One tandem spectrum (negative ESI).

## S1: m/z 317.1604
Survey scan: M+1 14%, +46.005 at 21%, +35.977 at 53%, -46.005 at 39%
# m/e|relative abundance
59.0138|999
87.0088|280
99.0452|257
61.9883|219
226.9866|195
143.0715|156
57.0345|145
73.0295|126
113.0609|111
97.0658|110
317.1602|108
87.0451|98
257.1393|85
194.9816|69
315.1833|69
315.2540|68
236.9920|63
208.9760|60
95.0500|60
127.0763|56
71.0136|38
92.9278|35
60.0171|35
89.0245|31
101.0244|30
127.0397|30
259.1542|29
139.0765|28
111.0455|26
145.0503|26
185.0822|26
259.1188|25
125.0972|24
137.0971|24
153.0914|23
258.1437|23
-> Ion formula probably C15H25O7-. Eluted at 12.5 min. CE 30.
Fragment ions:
  317.1602 C15H25O7- (precursor)
  257.1393 C13H21O5- loss of C2H4O2
  143.0715 C7H11O3-
  127.0763 C7H11O2-
  113.0609 C6H9O2-
  99.0452 C5H7O2-
  97.0658 C6H9O-
  95.0500 C6H7O-
  87.0451 C4H7O2-
  87.0088 C3H3O3-
  73.0295 C3H5O2-
  59.0138 C2H3O2-
  57.0345 C3H5O-

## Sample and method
Sample origin: Homo sapiens
Acquired on: Thermo Q Exactive Orbitrap
Study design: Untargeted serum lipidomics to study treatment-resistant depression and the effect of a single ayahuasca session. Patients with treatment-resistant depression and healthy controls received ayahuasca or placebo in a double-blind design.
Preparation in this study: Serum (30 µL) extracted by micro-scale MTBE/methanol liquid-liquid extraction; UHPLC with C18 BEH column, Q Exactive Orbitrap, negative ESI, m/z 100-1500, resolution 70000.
Clinical group: healthy control
Material: blood serum
This injection: sample source: Blood serum; chromatography: Reversed phase; ACQUITY UPLC BEH C18 (50 x 2.1 mm, 1.7 µm)
Title: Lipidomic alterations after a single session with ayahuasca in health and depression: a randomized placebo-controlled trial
